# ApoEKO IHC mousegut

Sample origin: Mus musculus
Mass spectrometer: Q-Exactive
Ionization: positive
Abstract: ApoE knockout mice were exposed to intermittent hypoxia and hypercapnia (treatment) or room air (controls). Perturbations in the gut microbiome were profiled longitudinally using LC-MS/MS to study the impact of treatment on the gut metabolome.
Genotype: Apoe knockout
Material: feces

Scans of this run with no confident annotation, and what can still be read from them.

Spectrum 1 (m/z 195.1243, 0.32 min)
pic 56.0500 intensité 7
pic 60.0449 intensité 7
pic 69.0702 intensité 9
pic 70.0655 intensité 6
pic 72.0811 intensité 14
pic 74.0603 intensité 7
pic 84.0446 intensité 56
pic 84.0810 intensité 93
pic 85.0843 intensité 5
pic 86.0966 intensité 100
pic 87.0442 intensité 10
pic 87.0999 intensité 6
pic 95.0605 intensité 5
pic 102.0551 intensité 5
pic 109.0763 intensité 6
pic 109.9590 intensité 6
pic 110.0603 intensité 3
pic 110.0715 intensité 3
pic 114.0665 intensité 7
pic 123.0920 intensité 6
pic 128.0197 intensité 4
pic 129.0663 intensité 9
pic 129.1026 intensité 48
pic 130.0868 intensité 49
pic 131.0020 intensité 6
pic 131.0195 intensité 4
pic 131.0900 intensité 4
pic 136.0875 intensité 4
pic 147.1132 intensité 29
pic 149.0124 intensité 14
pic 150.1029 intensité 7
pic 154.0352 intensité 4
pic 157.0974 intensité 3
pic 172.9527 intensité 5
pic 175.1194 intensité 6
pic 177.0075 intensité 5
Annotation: Tentative composition C9H15N4O+. This ion alone may not settle the call. Confidence 0.81.
Peaks:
56.0500: C3H6N+
60.0449: C2H6NO+
69.0702: C5H9+
70.0655: C4H8N+
72.0811: C4H10N+
74.0603: C3H8NO+
84.0446: C4H6NO+
84.0810: C5H10N+
86.0966: C5H12N+
95.0605: C5H7N2+
109.0763: C6H9N2+
114.0665: C4H8N3O+
123.0920: C7H11N2+
129.1026: C6H13N2O+
136.0875: C7H10N3+
150.1029: C8H12N3+

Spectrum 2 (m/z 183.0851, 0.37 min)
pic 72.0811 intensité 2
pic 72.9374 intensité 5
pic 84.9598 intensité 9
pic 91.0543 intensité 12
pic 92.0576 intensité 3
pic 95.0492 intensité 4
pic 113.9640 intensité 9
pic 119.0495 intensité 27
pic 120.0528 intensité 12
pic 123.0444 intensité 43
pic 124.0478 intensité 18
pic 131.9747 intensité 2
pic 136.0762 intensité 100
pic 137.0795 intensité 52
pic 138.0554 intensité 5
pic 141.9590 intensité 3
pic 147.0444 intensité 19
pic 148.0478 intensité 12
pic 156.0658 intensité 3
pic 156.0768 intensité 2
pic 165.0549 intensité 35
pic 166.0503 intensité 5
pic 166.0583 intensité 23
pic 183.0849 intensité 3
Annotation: Likely Tyrosine, NC(Cc1ccc(O)cc1)C(=O)O (C9H11NO3, [M+H]+). Likely class: Carboxylic acids and derivatives. The selected precursor is its M+1 isotope peak. Confidence 0.86.

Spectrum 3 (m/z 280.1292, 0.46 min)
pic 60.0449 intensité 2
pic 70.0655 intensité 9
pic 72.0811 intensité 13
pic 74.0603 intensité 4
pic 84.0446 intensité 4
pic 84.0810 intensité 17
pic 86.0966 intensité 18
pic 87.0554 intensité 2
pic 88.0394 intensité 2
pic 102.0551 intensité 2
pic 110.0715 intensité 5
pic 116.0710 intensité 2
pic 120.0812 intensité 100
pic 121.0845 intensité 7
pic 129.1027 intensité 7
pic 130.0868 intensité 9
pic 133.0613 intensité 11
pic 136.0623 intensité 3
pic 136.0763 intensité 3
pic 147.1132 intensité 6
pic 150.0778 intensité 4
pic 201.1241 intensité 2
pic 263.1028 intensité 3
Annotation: [M+H]+ of C13H17N3O4; a weak lead is Phe-Asn, NC(=O)CC(NC(=O)C(N)Cc1ccccc1)C(=O)O or something close to it. Likely class: Carboxylic acids and derivatives. Confidence 0.58.
Structure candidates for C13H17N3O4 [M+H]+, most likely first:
Phe-Asn, NC(=O)CC(NC(=O)C(N)Cc1ccccc1)C(=O)O, p=0.58
other, p=0.42
Peaks:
70.0655: C4H8N+
72.0811: C4H10N+
84.0446: C4H6NO+
84.0810: C5H10N+
86.0966: C5H12N+
110.0715: C5H8N3+
120.0812: C8H10N+
129.1027: C6H13N2O+
130.0868: C6H12NO2+
133.0613: C4H9N2O3+

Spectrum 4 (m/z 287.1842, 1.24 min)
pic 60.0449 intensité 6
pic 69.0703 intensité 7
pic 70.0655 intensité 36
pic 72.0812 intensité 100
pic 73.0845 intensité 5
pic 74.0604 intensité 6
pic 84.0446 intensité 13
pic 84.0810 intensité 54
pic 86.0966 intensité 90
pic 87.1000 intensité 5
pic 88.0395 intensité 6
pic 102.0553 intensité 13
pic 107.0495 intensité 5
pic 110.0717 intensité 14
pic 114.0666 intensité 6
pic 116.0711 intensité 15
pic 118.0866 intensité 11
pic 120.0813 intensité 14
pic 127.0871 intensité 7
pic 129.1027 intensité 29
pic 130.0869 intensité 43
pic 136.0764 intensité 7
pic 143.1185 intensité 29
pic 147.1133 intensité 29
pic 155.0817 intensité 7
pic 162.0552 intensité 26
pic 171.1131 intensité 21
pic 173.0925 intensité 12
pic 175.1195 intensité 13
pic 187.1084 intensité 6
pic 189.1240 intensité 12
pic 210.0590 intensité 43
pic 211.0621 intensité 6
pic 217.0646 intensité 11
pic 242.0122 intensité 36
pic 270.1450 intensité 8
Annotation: Small ions: 143.1185 C7H15N2O+, 136.0764 C8H10NO+, 129.1027 C6H13N2O+, 127.0871 C6H11N2O+, 120.0813 C8H10N+, 114.0666 C4H8N3O+, 110.0717 C5H8N3+, 86.0966 C5H12N+, 84.0810 C5H10N+, 84.0446 C4H6NO+, 74.0604 C3H8NO+, 72.0812 C4H10N+, 70.0655 C4H8N+, 69.0703 C5H9+, 60.0449 C2H6NO+. Often a marker: 86.0966 (leucine or isoleucine immonium), 84.0810 (lysine or pipecolate immonium), 70.0655 (proline immonium); isomers are possible.

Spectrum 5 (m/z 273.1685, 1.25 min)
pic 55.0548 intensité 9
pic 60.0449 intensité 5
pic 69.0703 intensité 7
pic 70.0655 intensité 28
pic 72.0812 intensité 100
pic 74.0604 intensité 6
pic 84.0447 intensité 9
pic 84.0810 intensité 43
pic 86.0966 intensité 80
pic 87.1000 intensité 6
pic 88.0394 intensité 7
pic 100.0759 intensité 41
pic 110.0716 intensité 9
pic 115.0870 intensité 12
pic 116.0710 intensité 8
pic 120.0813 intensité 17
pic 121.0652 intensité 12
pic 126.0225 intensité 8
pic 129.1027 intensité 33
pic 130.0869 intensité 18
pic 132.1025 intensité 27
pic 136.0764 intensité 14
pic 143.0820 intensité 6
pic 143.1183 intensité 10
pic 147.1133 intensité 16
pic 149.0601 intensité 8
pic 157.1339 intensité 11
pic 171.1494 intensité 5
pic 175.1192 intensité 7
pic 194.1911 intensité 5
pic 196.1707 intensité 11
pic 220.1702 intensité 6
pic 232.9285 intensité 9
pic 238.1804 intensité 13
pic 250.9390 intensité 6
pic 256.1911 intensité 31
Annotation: Small ions: 171.1494 C9H19N2O+, 157.1339 C8H17N2O+, 143.1183 C7H15N2O+, 136.0764 C8H10NO+, 129.1027 C6H13N2O+, 120.0813 C8H10N+, 115.0870 C5H11N2O+, 110.0716 C5H8N3+, 100.0759 C5H10NO+, 86.0966 C5H12N+, 84.0810 C5H10N+, 84.0447 C4H6NO+, 74.0604 C3H8NO+, 72.0812 C4H10N+, 70.0655 C4H8N+, 69.0703 C5H9+, 60.0449 C2H6NO+, 55.0548 C4H7+. Often a marker: 120.0813 (phenylalanine immonium), 86.0966 (leucine or isoleucine immonium), 84.0810 (lysine or pipecolate immonium); isomers are possible.

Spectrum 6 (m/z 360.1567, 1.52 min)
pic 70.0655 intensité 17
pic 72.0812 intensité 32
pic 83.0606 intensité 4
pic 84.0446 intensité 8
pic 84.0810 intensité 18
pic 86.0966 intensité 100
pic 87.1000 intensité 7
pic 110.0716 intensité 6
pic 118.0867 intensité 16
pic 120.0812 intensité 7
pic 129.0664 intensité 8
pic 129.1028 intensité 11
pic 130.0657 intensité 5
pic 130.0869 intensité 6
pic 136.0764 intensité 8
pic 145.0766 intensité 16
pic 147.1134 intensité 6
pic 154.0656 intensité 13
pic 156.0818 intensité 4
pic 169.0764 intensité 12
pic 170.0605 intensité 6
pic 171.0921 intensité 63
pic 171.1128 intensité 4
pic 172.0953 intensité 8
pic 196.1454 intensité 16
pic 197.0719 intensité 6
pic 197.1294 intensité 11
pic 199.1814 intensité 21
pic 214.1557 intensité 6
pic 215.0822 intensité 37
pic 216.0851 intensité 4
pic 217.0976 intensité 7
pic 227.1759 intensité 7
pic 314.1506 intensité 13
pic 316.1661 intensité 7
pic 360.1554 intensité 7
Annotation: Ion C18H22N3O5+, likely [M+H]+ of C18H21N3O5; structure open. Confidence 0.89.
Structure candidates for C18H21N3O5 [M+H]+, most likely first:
CC(C)C(NC(=O)C1Cc2c([nH]c3ccccc23)C(C(=O)O)N1)C(=O)O (in silico), p=0.10
other, p=0.90
Peaks:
70.0655: C4H8N+
72.0812: C4H10N+
83.0606: C4H7N2+
84.0446: C4H6NO+
84.0810: C5H10N+
86.0966: C5H12N+
110.0716: C5H8N3+
118.0867: C5H12NO2+
120.0812: C8H10N+
129.0664: C5H9N2O2+
129.1028: C6H13N2O+
130.0657: C9H8N+
130.0869: C6H12NO2+
136.0764: C8H10NO+
145.0766: C9H9N2+
147.1134: C6H15N2O2+
154.0656: C11H8N+
156.0818: C11H10N+
169.0764: C11H9N2+
170.0605: C11H8NO+
171.0921: C11H11N2+
171.1128: C8H15N2O2+
196.1454: C10H18N3O+
197.0719: C12H9N2O+
197.1294: C10H17N2O2+
215.0822: C12H11N2O2+
217.0976: C12H13N2O2+
314.1506: C17H20N3O3+
316.1661: C17H22N3O3+
360.1554: precursor

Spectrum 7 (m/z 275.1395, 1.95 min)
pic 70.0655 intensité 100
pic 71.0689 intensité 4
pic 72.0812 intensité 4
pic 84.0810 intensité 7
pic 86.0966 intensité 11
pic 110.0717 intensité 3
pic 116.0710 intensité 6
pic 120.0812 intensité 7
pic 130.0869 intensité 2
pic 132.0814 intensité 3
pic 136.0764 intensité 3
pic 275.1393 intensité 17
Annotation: Tentative composition C15H19N2O3+. Confidence 0.73.
Structure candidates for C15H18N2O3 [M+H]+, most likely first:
O=C(O)C1Cc2ccccc2CN1C(=O)C1CCCN1, p=0.09
O=C(NC1(C(=O)O)Cc2ccccc2C1)C1CCCN1 (in silico), p=0.04
other, p=0.87
Peaks:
70.0655: C4H8N+
84.0810: C5H10N+
86.0966: C5H12N+
116.0710: C5H10NO2+
120.0812: C8H10N+
275.1393: precursor

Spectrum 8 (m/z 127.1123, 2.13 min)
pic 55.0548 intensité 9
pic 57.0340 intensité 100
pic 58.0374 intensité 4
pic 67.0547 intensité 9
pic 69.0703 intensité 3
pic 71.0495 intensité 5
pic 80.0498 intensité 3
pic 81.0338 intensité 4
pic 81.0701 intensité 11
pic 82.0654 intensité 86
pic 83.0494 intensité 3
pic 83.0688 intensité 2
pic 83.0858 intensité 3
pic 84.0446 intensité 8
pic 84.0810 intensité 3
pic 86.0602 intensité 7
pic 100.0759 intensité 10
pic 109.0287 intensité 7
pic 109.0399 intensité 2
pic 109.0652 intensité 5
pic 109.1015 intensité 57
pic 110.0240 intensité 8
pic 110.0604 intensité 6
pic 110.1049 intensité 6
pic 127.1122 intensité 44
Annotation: Ion C8H15O+, likely [M+H]+ of C8H14O; structure open. Confidence 0.73.
Structure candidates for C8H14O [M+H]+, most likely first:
octenal, CCCCCC=CC=O, p=0.47
Oct-1-en-3-one, C=CC(=O)CCCCC, p=0.05
5-methylhept-2-enal, CCC(C)CC=CC=O, p=0.04
4-ethylhex-2-enal, CCC(C=CC=O)CC, p=0.03
other, p=0.41
Peaks:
55.0548: C4H7+
57.0340: C3H5O+
67.0547: C5H7+
71.0495: C4H7O+
81.0701: C6H9+
109.1015: C8H13+
127.1122: precursor

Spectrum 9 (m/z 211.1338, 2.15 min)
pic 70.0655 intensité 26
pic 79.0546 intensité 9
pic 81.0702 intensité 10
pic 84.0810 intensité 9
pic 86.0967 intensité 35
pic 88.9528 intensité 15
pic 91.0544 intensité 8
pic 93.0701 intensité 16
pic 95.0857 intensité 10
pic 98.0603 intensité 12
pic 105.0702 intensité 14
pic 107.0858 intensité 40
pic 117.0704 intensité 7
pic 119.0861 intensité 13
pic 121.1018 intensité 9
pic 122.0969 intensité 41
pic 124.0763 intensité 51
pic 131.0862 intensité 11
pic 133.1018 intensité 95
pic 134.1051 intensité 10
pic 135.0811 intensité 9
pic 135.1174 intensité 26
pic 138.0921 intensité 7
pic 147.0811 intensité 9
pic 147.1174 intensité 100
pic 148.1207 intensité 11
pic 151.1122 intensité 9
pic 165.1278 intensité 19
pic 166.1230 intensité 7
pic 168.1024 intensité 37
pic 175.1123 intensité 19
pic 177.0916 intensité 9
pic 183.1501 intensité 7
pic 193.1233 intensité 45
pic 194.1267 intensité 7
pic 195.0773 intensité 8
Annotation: Precursor loses H2O to 193.1233, 2 H2O to 175.1123, CH2O2 to 165.1278, CH2O2 + H2O to 147.1174. Small ions: 166.1230 C10H16NO+, 165.1278 C11H17O+, 151.1122 C10H15O+, 147.1174 C11H15+, 138.0921 C8H12NO+, 135.1174 C10H15+, 135.0811 C9H11O+, 133.1018 C10H13+, 121.1018 C9H13+, 119.0861 C9H11+, 107.0858 C8H11+, 105.0702 C8H9+, 95.0857 C7H11+, 93.0701 C7H9+, 91.0544 C7H7+, 86.0967 C5H12N+, 81.0702 C6H9+, 79.0546 C6H7+. Often a marker: 86.0967 (leucine or isoleucine immonium); isomers are possible.

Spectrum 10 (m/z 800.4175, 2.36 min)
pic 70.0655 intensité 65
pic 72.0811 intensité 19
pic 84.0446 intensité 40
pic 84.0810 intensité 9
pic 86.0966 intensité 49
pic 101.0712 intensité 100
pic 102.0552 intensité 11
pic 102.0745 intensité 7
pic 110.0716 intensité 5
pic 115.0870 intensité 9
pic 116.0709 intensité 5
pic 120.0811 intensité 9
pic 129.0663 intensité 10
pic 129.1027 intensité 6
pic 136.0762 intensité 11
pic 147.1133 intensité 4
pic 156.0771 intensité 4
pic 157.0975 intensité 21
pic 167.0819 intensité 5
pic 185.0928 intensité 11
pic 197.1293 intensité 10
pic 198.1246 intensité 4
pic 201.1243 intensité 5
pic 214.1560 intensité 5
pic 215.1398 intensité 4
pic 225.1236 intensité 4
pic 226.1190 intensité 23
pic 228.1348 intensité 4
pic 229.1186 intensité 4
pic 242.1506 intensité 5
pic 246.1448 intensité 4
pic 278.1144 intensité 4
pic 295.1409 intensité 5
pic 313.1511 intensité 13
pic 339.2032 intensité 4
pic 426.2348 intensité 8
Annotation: Ion C34H58N9O13+, likely [M+H]+ of C34H57N9O13; structure open. Confidence 0.76.
Peaks:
70.0655: C4H8N+
72.0811: C4H10N+
84.0446: C4H6NO+
84.0810: C5H10N+
86.0966: C5H12N+
101.0712: C4H9N2O+
102.0552: C4H8NO2+
110.0716: C5H8N3+
115.0870: C5H11N2O+
116.0709: C5H10NO2+
120.0811: C8H10N+
129.0663: C5H9N2O2+
129.1027: C6H13N2O+
136.0762: C8H10NO+
156.0771: C6H10N3O2+
157.0975: C7H13N2O2+
167.0819: C8H11N2O2+
185.0928: C8H13N2O3+
197.1293: C10H17N2O2+
198.1246: C9H16N3O2+
201.1243: C9H17N2O3+
214.1560: C10H20N3O2+
215.1398: C10H19N2O3+
225.1236: C11H17N2O3+
226.1190: C10H16N3O3+
229.1186: C10H17N2O4+
242.1506: C11H20N3O3+
295.1409: C13H19N4O4+

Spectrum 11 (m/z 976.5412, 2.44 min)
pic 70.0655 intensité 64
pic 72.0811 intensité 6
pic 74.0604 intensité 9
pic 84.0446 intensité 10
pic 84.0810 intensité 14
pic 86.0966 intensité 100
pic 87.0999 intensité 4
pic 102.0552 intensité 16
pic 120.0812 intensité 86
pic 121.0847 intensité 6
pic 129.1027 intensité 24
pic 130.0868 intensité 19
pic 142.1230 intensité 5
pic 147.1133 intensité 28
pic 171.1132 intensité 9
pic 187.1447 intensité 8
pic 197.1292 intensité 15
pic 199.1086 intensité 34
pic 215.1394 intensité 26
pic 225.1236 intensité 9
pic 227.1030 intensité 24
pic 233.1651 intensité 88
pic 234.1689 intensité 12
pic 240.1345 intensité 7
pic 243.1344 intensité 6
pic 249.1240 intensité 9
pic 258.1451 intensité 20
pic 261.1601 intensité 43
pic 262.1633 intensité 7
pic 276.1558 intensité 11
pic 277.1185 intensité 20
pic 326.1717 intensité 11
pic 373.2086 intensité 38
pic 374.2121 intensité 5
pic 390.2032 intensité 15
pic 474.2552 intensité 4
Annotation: Tentative composition C46H74N9O14+. Likely class: Polypeptides. Confidence 0.78.
Peaks:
70.0655: C4H8N+
72.0811: C4H10N+
74.0604: C3H8NO+
84.0446: C4H6NO+
84.0810: C5H10N+
86.0966: C5H12N+
102.0552: C4H8NO2+
120.0812: C8H10N+
129.1027: C6H13N2O+
130.0868: C6H12NO2+
142.1230: C8H16NO+
147.1133: C6H15N2O2+
171.1132: C8H15N2O2+
187.1447: C9H19N2O2+
197.1292: C10H17N2O2+
199.1086: C9H15N2O3+
215.1394: C10H19N2O3+
225.1236: C11H17N2O3+
227.1030: C10H15N2O4+
233.1651: C14H21N2O+
240.1345: C11H18N3O3+
243.1344: C11H19N2O4+
249.1240: C13H17N2O3+
258.1451: C11H20N3O4+
261.1601: C15H21N2O2+
276.1558: C11H22N3O5+
277.1185: C14H17N2O4+
326.1717: C15H24N3O5+

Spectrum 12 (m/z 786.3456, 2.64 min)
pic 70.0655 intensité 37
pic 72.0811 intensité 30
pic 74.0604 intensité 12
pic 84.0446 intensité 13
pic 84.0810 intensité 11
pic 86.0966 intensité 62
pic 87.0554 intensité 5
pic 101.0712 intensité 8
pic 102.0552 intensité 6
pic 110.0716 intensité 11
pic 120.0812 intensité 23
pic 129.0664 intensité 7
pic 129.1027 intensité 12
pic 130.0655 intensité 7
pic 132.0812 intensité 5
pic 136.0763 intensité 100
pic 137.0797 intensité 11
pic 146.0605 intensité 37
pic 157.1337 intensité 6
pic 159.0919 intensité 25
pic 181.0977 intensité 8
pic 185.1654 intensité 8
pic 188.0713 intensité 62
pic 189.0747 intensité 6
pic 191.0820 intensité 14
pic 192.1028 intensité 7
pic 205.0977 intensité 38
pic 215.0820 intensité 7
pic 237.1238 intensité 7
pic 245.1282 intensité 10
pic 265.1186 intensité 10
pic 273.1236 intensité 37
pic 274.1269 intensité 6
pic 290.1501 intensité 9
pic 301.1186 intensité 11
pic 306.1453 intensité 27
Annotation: Small ions: 159.0919 C10H11N2+, 157.1337 C8H17N2O+, 136.0763 C8H10NO+, 132.0812 C9H10N+, 130.0655 C9H8N+, 129.1027 C6H13N2O+, 129.0664 C5H9N2O2+, 120.0812 C8H10N+, 110.0716 C5H8N3+, 102.0552 C4H8NO2+, 101.0712 C4H9N2O+, 87.0554 C3H7N2O+, 86.0966 C5H12N+, 84.0810 C5H10N+, 84.0446 C4H6NO+, 74.0604 C3H8NO+, 72.0811 C4H10N+, 70.0655 C4H8N+. Often a marker: 159.0919 (tryptophan immonium), 136.0763 (tyrosine immonium), 120.0812 (phenylalanine immonium); isomers are possible.

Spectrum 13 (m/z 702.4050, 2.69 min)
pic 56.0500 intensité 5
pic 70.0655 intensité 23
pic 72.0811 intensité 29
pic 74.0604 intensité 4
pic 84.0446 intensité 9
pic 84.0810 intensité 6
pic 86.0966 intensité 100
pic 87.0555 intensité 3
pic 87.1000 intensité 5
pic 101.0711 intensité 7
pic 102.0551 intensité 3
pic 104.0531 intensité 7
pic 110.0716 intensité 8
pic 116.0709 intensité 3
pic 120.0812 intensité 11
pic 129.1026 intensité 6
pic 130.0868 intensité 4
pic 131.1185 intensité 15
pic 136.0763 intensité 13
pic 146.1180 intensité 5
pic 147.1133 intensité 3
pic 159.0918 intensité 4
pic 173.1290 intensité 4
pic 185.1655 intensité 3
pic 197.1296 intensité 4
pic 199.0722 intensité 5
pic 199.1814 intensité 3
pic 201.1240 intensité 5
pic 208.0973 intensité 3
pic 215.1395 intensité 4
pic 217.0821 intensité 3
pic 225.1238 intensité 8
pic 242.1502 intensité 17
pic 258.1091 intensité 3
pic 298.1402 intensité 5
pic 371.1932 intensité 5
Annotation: Small ions: 136.0763 C8H10NO+, 131.1185 C6H15N2O+, 129.1026 C6H13N2O+, 120.0812 C8H10N+, 110.0716 C5H8N3+, 101.0711 C4H9N2O+, 86.0966 C5H12N+, 84.0810 C5H10N+, 84.0446 C4H6NO+, 72.0811 C4H10N+, 70.0655 C4H8N+. Often a marker: 86.0966 (leucine or isoleucine immonium), 70.0655 (proline immonium); isomers are possible.

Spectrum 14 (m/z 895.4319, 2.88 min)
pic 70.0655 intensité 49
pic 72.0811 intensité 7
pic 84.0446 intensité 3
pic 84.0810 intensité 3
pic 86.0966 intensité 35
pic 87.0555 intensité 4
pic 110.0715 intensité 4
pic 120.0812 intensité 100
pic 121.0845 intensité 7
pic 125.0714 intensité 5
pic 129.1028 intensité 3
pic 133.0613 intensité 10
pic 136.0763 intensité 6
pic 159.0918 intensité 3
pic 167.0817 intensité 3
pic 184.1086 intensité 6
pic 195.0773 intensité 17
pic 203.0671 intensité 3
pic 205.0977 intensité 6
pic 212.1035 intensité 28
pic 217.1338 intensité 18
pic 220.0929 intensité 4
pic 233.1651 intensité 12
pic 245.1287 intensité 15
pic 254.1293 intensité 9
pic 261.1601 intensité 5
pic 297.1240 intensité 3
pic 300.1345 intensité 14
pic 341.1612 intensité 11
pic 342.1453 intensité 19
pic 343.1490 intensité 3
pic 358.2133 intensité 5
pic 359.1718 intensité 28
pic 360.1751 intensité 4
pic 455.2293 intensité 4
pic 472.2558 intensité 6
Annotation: Ion C42H59N10O12+, likely [M+H]+ of C42H58N10O12; structure open. Confidence 0.80.
Peaks:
70.0655: C4H8N+
72.0811: C4H10N+
86.0966: C5H12N+
87.0555: C3H7N2O+
110.0715: C5H8N3+
120.0812: C8H10N+
125.0714: C6H9N2O+
133.0613: C4H9N2O3+
136.0763: C8H10NO+
184.1086: C8H14N3O2+
195.0773: C9H11N2O3+
205.0977: C11H13N2O2+
212.1035: C9H14N3O3+
217.1338: C13H17N2O+
233.1651: C14H21N2O+
245.1287: C14H17N2O2+
254.1293: C15H16N3O+
261.1601: C15H21N2O2+
300.1345: C16H18N3O3+
342.1453: C18H20N3O4+
358.2133: C20H28N3O3+

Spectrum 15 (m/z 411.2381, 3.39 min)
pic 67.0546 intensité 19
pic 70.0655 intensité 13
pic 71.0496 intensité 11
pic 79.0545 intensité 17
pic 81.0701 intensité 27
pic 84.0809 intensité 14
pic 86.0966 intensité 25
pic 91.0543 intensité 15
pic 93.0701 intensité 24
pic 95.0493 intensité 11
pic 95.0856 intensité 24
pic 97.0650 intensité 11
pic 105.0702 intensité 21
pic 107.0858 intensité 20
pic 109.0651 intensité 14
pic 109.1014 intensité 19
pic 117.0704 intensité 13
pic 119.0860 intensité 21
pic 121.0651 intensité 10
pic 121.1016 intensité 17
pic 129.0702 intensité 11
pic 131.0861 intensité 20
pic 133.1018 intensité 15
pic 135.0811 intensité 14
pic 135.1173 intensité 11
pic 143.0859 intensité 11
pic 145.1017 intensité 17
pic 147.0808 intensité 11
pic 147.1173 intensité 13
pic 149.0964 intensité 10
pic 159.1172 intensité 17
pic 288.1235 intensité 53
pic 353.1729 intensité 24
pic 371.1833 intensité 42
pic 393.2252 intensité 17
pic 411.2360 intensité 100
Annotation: Small ions: 159.1172 C12H15+, 149.0964 C10H13O+, 147.1173 C11H15+, 145.1017 C11H13+, 143.0859 C11H11+, 135.1173 C10H15+, 135.0811 C9H11O+, 133.1018 C10H13+, 131.0861 C10H11+, 129.0702 C10H9+, 121.1016 C9H13+, 121.0651 C8H9O+, 119.0860 C9H11+, 117.0704 C9H9+, 109.1014 C8H13+, 109.0651 C7H9O+, 107.0858 C8H11+, 105.0702 C8H9+, 97.0650 C6H9O+, 95.0856 C7H11+, 95.0493 C6H7O+, 93.0701 C7H9+, 91.0543 C7H7+, 86.0966 C5H12N+, 84.0809 C5H10N+, 81.0701 C6H9+, 79.0545 C6H7+, 71.0496 C4H7O+, 70.0655 C4H8N+, 67.0546 C5H7+. Often a marker: 91.0543 (benzyl or tropylium), 86.0966 (leucine or isoleucine immonium), 84.0809 (lysine or pipecolate immonium); isomers are possible.

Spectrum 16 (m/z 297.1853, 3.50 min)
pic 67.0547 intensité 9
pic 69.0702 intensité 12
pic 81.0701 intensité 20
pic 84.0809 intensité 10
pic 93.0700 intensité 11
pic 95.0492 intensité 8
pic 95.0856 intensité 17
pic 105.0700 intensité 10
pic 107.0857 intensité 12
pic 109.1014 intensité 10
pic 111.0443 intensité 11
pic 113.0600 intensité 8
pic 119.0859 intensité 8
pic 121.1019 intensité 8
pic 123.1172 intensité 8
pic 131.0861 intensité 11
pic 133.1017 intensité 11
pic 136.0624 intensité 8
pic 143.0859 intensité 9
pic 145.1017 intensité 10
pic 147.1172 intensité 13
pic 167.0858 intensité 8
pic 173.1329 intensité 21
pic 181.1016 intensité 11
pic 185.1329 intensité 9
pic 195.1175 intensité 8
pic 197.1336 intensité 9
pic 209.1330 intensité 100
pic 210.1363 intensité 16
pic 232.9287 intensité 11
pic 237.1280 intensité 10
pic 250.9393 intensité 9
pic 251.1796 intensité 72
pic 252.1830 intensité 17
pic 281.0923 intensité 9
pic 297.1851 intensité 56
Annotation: Precursor loses CH2O2 to 251.1796. Small ions: 173.1329 C13H17+, 147.1172 C11H15+, 145.1017 C11H13+, 143.0859 C11H11+, 136.0624 C5H6N5+, 133.1017 C10H13+, 131.0861 C10H11+, 123.1172 C9H15+, 121.1019 C9H13+, 119.0859 C9H11+, 113.0600 C6H9O2+, 111.0443 C6H7O2+, 109.1014 C8H13+, 107.0857 C8H11+, 105.0700 C8H9+, 95.0856 C7H11+, 95.0492 C6H7O+, 93.0700 C7H9+, 84.0809 C5H10N+, 81.0701 C6H9+, 69.0702 C5H9+, 67.0547 C5H7+.
